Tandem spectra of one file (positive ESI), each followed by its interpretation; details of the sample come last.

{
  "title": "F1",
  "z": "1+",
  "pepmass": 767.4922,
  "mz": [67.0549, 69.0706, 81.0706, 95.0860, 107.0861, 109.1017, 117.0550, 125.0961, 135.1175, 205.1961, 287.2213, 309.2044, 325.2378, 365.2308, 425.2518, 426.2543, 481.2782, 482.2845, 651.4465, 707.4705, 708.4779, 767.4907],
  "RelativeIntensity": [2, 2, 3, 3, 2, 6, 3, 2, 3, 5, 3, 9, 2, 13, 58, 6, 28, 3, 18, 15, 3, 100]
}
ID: Fragments with one fitting formula: 117.0550 C5H9O3+, 109.1017 C8H13+, 81.0706 C6H9+. No formula scored well. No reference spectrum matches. Elutes at 444 s.

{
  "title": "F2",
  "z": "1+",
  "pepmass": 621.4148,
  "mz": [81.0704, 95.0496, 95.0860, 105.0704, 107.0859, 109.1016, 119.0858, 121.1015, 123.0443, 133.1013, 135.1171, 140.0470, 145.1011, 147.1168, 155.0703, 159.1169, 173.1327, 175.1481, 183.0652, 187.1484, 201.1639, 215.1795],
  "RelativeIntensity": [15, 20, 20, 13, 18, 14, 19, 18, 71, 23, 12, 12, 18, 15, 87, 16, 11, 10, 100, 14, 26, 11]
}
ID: Fragments with one fitting formula: 123.0443 C7H7O2+, 119.0858 C9H11+, 109.1016 C8H13+, 107.0859 C8H11+, 105.0704 C8H9+, 95.0860 C7H11+, 95.0496 C6H7O+, 81.0704 C6H9+. No formula scored well. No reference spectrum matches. Elutes at 446 s.

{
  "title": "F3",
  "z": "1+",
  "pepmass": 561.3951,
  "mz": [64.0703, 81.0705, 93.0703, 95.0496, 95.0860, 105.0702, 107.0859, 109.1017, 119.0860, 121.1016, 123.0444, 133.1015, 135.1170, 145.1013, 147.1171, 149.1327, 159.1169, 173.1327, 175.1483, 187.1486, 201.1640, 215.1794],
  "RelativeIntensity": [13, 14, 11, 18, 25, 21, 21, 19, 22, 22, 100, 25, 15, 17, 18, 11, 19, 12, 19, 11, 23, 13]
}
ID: Fragments with one fitting formula: 123.0444 C7H7O2+, 119.0860 C9H11+, 109.1017 C8H13+, 107.0859 C8H11+, 105.0702 C8H9+, 95.0860 C7H11+, 95.0496 C6H7O+, 93.0703 C7H9+, 81.0705 C6H9+. No formula scored well. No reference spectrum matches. Elutes at 447 s.

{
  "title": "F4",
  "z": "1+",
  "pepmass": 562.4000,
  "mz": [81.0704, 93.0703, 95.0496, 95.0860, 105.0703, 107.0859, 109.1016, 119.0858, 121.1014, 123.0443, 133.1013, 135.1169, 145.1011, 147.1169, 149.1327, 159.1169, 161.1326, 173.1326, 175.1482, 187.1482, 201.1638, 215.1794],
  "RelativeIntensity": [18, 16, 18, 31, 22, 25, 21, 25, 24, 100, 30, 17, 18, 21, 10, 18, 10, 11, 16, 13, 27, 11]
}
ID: Fragments with one fitting formula: 123.0443 C7H7O2+, 119.0858 C9H11+, 109.1016 C8H13+, 107.0859 C8H11+, 105.0703 C8H9+, 95.0860 C7H11+, 95.0496 C6H7O+, 93.0703 C7H9+, 81.0704 C6H9+. No formula scored well. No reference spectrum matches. Elutes at 447 s.

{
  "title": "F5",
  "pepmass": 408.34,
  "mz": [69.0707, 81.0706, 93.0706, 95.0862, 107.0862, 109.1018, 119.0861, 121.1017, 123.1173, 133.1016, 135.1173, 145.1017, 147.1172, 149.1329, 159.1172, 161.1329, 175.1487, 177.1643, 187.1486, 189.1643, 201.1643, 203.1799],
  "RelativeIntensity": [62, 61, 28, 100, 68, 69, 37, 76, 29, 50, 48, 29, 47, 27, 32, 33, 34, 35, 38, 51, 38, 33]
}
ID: Fragments with one fitting formula: 119.0861 C9H11+, 109.1018 C8H13+, 107.0862 C8H11+, 95.0862 C7H11+, 93.0706 C7H9+, 81.0706 C6H9+, 69.0707 C5H9+. No formula scored well. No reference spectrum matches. Elutes at 452 s.

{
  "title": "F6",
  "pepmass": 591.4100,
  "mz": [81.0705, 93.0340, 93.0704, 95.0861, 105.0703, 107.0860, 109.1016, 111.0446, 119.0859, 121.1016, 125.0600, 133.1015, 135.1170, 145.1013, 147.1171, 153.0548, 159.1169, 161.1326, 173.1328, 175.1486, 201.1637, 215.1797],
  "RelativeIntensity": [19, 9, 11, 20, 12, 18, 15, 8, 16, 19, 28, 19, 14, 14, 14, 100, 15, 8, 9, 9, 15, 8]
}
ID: Fragments with one fitting formula: 153.0548 C8H9O3+, 125.0600 C7H9O2+, 119.0859 C9H11+, 111.0446 C6H7O2+, 109.1016 C8H13+, 107.0860 C8H11+, 105.0703 C8H9+, 95.0861 C7H11+, 93.0704 C7H9+, 93.0340 C6H5O+, 81.0705 C6H9+. No formula scored well. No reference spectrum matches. Elutes at 453 s.

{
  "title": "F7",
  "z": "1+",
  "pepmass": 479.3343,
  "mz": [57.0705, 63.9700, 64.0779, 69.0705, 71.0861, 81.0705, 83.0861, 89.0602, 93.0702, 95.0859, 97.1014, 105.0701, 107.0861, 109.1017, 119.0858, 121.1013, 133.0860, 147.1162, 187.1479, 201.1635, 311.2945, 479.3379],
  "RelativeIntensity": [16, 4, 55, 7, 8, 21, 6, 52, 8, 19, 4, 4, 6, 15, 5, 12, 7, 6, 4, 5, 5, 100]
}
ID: Fragments with one fitting formula: 119.0858 C9H11+, 109.1017 C8H13+, 107.0861 C8H11+, 105.0701 C8H9+, 97.1014 C7H13+, 95.0859 C7H11+, 93.0702 C7H9+, 89.0602 C4H9O2+, 83.0861 C6H11+, 81.0705 C6H9+, 71.0861 C5H11+, 69.0705 C5H9+, 57.0705 C4H9+. No formula scored well. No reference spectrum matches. Elutes at 456 s.

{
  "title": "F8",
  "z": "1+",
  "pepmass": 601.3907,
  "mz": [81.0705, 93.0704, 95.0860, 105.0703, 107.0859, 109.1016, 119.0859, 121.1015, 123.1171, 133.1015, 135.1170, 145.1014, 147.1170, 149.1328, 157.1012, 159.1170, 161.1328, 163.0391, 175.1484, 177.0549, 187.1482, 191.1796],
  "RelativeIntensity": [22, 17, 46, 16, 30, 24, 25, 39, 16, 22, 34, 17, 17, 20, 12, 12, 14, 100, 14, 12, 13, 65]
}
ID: Fragments with one fitting formula: 157.1012 C12H13+, 119.0859 C9H11+, 109.1016 C8H13+, 107.0859 C8H11+, 105.0703 C8H9+, 95.0860 C7H11+, 93.0704 C7H9+, 81.0705 C6H9+. No formula scored well. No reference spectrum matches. Elutes at 459 s.

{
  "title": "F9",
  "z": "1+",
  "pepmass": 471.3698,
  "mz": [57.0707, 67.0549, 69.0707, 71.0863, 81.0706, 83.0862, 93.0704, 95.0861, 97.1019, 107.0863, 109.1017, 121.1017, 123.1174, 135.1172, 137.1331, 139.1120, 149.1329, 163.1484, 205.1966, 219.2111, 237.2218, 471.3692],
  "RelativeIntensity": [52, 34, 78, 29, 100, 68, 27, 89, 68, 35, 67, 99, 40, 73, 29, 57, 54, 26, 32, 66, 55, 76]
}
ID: Fragments with one fitting formula: 163.1484 C12H19+, 139.1120 C9H15O+, 137.1331 C10H17+, 109.1017 C8H13+, 107.0863 C8H11+, 97.1019 C7H13+, 95.0861 C7H11+, 93.0704 C7H9+, 83.0862 C6H11+, 81.0706 C6H9+, 71.0863 C5H11+, 69.0707 C5H9+, 67.0549 C5H7+. No formula scored well. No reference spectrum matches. Elutes at 468 s.

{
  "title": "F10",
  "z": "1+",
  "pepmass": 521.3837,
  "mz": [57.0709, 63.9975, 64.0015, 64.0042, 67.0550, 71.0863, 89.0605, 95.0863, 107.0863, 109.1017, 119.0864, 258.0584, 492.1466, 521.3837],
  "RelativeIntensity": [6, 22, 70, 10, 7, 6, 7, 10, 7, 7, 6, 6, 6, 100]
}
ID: Fragments with one fitting formula: 119.0864 C9H11+, 109.1017 C8H13+, 107.0863 C8H11+, 95.0863 C7H11+, 89.0605 C4H9O2+, 71.0863 C5H11+, 67.0550 C5H7+. No formula scored well. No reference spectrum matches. Elutes at 483 s.

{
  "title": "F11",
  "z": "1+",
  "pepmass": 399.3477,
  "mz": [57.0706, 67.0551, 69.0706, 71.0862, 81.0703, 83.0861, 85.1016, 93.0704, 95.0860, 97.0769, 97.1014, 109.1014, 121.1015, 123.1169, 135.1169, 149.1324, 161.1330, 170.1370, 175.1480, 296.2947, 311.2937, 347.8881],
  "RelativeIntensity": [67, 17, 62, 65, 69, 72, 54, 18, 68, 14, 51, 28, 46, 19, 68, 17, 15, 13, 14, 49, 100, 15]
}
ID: Fragments with one fitting formula: 109.1014 C8H13+, 97.1014 C7H13+, 97.0769 C5H9N2+, 95.0860 C7H11+, 93.0704 C7H9+, 85.1016 C6H13+, 83.0861 C6H11+, 81.0703 C6H9+, 71.0862 C5H11+, 69.0706 C5H9+, 67.0551 C5H7+, 57.0706 C4H9+. No formula scored well. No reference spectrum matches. Elutes at 498 s.

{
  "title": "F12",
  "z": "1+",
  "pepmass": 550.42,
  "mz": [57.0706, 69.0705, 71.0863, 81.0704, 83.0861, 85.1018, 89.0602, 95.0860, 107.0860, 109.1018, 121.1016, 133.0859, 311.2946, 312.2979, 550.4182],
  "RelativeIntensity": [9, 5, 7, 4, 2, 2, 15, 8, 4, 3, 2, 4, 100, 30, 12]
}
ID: Fragments with one fitting formula: 95.0860 C7H11+, 89.0602 C4H9O2+, 71.0863 C5H11+, 57.0706 C4H9+. No formula scored well. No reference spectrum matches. Elutes at 502 s.

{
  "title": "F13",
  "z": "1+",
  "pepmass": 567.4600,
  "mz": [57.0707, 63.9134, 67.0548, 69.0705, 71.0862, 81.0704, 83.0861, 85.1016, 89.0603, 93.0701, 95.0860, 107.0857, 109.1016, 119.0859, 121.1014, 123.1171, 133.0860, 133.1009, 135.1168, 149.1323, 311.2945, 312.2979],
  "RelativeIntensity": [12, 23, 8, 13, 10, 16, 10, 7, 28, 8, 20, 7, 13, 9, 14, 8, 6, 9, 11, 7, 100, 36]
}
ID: Fragments with one fitting formula: 119.0859 C9H11+, 109.1016 C8H13+, 107.0857 C8H11+, 95.0860 C7H11+, 93.0701 C7H9+, 89.0603 C4H9O2+, 85.1016 C6H13+, 83.0861 C6H11+, 81.0704 C6H9+, 71.0862 C5H11+, 69.0705 C5H9+, 67.0548 C5H7+, 57.0707 C4H9+. No formula scored well. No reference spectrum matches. Elutes at 506 s.

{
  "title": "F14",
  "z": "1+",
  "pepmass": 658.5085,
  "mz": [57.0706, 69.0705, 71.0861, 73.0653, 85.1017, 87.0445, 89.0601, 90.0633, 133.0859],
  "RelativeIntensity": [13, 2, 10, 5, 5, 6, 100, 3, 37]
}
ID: Fragments with one fitting formula: 89.0601 C4H9O2+, 87.0445 C4H7O2+, 85.1017 C6H13+, 73.0653 C4H9O+, 71.0861 C5H11+, 57.0706 C4H9+. No formula scored well. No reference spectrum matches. Elutes at 544 s.

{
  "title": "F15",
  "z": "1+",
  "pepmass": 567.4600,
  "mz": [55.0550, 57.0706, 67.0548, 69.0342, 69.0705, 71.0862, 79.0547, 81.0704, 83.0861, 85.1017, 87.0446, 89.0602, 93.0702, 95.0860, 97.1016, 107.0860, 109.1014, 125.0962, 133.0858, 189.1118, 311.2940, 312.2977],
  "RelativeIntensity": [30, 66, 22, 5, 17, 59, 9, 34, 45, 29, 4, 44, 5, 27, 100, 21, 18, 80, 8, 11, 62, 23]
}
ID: Fragments with one fitting formula: 125.0962 C8H13O+, 109.1014 C8H13+, 107.0860 C8H11+, 97.1016 C7H13+, 95.0860 C7H11+, 93.0702 C7H9+, 89.0602 C4H9O2+, 85.1017 C6H13+, 83.0861 C6H11+, 81.0704 C6H9+, 79.0547 C6H7+, 71.0862 C5H11+, 69.0705 C5H9+, 69.0342 C4H5O+, 67.0548 C5H7+, 57.0706 C4H9+, 55.0550 C4H7+. No formula scored well. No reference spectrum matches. Elutes at 549 s.

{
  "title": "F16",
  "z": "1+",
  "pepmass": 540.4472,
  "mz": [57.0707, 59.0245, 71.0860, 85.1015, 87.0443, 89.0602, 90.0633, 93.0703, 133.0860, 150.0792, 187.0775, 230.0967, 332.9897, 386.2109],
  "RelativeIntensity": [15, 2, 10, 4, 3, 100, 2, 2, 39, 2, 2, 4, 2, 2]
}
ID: Fragments with one fitting formula: 89.0602 C4H9O2+, 71.0860 C5H11+, 57.0707 C4H9+. No formula scored well. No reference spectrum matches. Elutes at 550 s.

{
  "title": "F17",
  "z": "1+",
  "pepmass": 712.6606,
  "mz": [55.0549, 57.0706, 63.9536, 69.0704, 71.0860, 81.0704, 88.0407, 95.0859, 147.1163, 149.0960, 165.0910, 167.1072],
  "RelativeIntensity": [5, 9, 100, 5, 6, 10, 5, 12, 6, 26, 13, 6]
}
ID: Fragments with one fitting formula: 95.0859 C7H11+, 81.0704 C6H9+, 71.0860 C5H11+, 57.0706 C4H9+, 55.0549 C4H7+. No formula scored well. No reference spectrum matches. Elutes at 636 s.

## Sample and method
Organism or sample type: Euphorbiaceae
Mass spectrometer: Q-Exactive Plus
Preparation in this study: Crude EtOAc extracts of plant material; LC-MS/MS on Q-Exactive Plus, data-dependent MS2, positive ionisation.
Setting: New Caledonia
Method: Q-Exactive Plus, ddMS2, positive mode
Extract: ethyl acetate
Material: plant crude extract
Study: New Caledonian Euphorbiaceae part2
